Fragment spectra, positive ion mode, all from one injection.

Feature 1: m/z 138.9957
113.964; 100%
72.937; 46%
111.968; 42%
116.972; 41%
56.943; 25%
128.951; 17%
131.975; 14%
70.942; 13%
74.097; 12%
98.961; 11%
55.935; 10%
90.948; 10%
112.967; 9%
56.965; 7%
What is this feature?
Reads as inorganic or metal-containing ion. (p = 0.80). Retention time: 503 s.

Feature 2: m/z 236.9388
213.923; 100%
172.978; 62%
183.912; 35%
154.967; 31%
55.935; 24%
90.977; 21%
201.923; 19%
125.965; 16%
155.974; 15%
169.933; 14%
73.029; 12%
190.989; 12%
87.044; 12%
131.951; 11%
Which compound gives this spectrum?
Reads as inorganic or metal-containing ion. (p = 0.80). Retention time: 510 s.

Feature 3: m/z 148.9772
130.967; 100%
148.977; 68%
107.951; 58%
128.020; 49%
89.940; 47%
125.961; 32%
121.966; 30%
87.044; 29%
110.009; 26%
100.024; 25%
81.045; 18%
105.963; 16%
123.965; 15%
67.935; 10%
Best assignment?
Reads as inorganic or metal-containing ion. (p = 0.80). Retention time: 527 s.

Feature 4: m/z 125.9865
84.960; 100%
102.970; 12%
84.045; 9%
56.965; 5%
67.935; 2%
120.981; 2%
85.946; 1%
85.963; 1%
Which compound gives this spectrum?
Likely calcium adduct ion: CaC3H4NO2+. (p = 0.65). Retention time: 505 s.

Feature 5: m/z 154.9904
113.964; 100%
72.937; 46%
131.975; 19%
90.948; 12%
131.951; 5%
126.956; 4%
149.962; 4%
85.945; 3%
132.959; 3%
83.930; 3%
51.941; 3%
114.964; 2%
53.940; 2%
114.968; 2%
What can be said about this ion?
Reads as inorganic or metal-containing ion. (p = 0.80). Retention time: 514 s.

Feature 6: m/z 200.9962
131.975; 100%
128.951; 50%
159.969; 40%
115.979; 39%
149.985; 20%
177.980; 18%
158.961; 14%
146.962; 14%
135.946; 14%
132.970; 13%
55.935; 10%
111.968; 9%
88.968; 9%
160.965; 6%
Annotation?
Reads as inorganic or metal-containing ion. (p = 0.80). Retention time: 502 s.

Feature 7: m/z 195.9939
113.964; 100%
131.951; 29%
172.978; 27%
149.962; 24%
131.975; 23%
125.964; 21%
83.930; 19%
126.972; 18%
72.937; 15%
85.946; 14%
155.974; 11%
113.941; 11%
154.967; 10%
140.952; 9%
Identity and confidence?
Reads as inorganic or metal-containing ion. (p = 0.80). Retention time: 502 s.

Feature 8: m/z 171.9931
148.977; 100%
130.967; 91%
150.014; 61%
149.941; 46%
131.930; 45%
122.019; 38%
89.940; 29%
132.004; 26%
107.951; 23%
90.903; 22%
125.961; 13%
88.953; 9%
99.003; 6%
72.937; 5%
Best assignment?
Reads as inorganic or metal-containing ion. (p = 0.80). Retention time: 506 s.

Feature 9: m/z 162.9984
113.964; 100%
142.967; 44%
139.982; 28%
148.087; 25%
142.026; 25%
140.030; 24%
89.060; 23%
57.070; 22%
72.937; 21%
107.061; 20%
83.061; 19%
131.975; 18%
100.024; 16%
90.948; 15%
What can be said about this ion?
Reads as inorganic or metal-containing ion. (p = 0.80). Retention time: 513 s.

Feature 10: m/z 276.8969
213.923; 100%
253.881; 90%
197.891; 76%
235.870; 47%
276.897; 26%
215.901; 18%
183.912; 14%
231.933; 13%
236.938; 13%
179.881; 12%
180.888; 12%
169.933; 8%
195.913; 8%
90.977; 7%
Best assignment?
Reads as inorganic or metal-containing ion. (p = 0.80). Retention time: 510 s.

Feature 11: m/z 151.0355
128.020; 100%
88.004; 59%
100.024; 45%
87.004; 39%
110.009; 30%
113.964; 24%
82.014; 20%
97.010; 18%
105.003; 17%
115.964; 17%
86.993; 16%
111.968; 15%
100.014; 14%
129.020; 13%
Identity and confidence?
Likely magnesium adduct ion: MgC5H7N2O2+. A better scan would help confirm this. (p = 0.77). Retention time: 504 s.

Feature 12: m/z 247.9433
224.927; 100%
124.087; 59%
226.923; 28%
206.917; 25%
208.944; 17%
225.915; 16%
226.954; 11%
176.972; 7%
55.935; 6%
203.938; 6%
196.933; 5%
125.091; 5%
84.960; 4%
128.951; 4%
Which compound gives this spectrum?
Reads as inorganic or metal-containing ion. (p = 0.80). Retention time: 521 s.

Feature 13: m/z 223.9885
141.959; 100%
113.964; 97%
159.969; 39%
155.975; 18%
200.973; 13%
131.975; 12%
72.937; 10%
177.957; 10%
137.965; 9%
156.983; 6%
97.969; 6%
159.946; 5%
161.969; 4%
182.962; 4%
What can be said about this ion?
Reads as inorganic or metal-containing ion. (p = 0.80). Retention time: 509 s.

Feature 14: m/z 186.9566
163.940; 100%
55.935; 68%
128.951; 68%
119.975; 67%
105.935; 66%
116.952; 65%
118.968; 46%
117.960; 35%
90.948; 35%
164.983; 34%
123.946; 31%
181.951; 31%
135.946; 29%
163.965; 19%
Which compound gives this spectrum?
Reads as inorganic or metal-containing ion. (p = 0.80). Retention time: 505 s.

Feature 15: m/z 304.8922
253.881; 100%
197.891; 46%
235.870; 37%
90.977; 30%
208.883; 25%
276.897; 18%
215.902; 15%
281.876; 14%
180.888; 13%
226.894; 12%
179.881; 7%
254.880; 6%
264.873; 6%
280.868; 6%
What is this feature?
Reads as inorganic or metal-containing ion. (p = 0.80). Retention time: 510 s.

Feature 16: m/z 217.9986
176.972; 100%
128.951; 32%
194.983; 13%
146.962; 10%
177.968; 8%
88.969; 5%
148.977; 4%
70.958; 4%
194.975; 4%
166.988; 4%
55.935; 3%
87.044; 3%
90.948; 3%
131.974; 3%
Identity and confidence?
Reads as inorganic or metal-containing ion. (p = 0.80). Retention time: 523 s.

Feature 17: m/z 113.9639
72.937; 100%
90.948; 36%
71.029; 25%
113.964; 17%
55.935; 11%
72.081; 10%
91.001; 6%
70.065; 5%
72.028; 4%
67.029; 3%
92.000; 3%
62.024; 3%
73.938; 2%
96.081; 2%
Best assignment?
Likely iron adduct ion: FeC2H4NO+. (p = 0.97). Retention time: 517 s.

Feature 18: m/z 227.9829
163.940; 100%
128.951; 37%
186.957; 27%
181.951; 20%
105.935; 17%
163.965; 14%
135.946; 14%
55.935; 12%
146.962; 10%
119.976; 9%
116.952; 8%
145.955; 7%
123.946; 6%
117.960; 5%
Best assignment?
Reads as inorganic or metal-containing ion. (p = 0.80). Retention time: 507 s.

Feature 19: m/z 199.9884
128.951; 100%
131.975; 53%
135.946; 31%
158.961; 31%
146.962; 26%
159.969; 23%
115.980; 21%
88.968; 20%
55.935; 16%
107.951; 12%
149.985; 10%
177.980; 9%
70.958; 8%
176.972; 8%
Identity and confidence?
Reads as inorganic or metal-containing ion. (p = 0.80). Retention time: 505 s.

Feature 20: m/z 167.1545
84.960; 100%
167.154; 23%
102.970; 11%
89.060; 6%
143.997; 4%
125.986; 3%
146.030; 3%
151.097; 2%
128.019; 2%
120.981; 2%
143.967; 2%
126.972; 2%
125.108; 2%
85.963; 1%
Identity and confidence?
Tentative composition C10H19N2+. The call may need more than this one scan. Some main peaks are unassigned, so the spectrum may be mixed. Retention time: 525 s.

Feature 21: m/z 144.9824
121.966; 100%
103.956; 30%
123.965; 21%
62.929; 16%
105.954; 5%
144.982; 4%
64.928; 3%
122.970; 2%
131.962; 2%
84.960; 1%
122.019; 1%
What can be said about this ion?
Reads as inorganic or metal-containing ion. (p = 0.80). Retention time: 512 s.

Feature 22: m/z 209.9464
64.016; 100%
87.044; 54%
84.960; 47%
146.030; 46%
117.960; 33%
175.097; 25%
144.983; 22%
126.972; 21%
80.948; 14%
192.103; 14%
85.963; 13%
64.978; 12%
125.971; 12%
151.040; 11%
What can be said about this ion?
Reads as inorganic or metal-containing ion. A better scan would help confirm this. (p = 0.78). Retention time: 504 s.

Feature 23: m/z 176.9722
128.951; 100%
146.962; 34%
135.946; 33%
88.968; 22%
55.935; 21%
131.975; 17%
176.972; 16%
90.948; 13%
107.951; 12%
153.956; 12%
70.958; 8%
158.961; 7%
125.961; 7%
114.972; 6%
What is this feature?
Reads as inorganic or metal-containing ion. (p = 0.80). Retention time: 524 s.

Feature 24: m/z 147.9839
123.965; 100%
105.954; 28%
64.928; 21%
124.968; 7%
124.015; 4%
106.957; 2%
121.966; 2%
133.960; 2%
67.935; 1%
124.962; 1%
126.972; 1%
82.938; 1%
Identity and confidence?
Reads as inorganic or metal-containing ion. (p = 0.80). Retention time: 504 s.

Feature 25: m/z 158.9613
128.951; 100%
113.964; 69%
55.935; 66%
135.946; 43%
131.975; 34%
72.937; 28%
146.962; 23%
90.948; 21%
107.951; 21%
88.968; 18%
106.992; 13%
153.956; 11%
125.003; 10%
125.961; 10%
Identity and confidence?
Reads as inorganic or metal-containing ion. (p = 0.80). Retention time: 508 s.

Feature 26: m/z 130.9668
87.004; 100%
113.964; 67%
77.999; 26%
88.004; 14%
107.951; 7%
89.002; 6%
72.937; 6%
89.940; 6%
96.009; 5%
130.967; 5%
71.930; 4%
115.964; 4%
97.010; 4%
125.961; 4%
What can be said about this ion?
Likely iron adduct ion: FeC2H5NO2+. A better scan would help confirm this. (p = 0.95). Retention time: 517 s.

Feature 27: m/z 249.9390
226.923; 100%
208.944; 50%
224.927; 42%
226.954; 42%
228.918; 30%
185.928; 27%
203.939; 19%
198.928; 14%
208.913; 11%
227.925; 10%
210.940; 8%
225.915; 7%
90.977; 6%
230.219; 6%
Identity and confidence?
Reads as inorganic or metal-containing ion. (p = 0.80). Retention time: 515 s.

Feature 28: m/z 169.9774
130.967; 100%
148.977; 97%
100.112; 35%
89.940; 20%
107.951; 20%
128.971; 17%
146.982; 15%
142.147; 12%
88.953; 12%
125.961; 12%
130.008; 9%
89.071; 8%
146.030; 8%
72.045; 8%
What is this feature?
Reads as inorganic or metal-containing ion. (p = 0.80). Retention time: 519 s.

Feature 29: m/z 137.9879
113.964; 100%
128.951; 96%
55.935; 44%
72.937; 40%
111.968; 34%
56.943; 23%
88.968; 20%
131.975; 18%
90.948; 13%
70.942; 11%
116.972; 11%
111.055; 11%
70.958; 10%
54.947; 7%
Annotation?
Reads as inorganic or metal-containing ion. (p = 0.80). Retention time: 517 s.

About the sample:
Instrument: Q Exactive
Study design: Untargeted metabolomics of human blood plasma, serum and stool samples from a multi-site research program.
Run type: blank
Project: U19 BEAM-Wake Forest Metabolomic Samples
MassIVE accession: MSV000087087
